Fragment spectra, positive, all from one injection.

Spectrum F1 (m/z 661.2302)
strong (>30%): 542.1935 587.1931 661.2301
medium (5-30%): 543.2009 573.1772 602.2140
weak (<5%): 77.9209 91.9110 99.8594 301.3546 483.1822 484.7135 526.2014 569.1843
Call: Best ion formula, uncertain: C37H33N4O8+. RT = 675 s.
Peak assignments: 526.2014: C35H28NO4+; 542.1935: C30H28N3O7+; 573.1772: C33H25N4O6+ (loss of C4H8O2); 587.1931: C34H27N4O6+ (loss of C3H6O2); 602.2140: C35H30N4O6+•; 661.2301: precursor

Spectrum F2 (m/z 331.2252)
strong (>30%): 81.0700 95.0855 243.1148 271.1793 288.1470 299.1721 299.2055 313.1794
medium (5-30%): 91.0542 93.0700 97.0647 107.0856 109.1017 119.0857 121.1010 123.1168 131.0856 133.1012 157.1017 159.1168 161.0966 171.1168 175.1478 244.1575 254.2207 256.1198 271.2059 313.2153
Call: Precursor loses H2O to 313.2153. By mass alone: 171.1168 C13H15+, 159.1168 C12H15+, 133.1012 C10H13+, 131.0856 C10H11+, 123.1168 C9H15+, 121.1010 C9H13+, 119.0857 C9H11+, 109.1017 C8H13+, 107.0856 C8H11+, 97.0647 C6H9O+, 95.0855 C7H11+, 93.0700 C7H9+, 91.0542 C7H7+, 81.0700 C6H9+. Possible markers: 91.0542 (benzyl or tropylium). RT = 648 s

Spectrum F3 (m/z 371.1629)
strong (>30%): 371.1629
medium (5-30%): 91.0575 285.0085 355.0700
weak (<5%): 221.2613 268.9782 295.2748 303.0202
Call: Likely siloxane background ion. RT = 770 s

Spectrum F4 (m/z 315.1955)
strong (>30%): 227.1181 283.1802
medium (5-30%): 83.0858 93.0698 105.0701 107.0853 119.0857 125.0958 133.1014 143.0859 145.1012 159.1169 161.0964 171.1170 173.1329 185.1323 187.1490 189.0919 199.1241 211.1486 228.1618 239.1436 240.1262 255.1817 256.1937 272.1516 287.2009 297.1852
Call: Ion formula C20H27O3+; adduct and structure open. RT = 647 s

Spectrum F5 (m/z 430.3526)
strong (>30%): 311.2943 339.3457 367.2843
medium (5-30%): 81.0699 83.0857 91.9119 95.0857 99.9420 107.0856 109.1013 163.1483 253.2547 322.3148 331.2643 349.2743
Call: Best ion formula, uncertain: C24H48NO5+. RT = 687 s.
Peak assignments: 81.0699: C6H9+; 83.0857: C6H11+; 95.0857: C7H11+; 107.0856: C8H11+; 109.1013: C8H13+; 163.1483: C12H19+; 311.2943: C20H39O2+; 331.2643: C22H35O2+ (loss of C2H13NO3); 349.2743: C22H37O3+ (loss of C2H11NO2); 367.2843: C22H39O4+ (loss of C2H9NO)

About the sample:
Source given for the study: environmental samples
MS platform: Q Exactive
Preparation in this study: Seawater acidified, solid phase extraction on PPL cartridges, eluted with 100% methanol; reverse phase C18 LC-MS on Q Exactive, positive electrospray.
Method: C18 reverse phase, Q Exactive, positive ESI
Extract: solid phase extraction (PPL), methanol
Material: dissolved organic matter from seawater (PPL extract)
Dataset: Lab ETNP 2017 and 2018
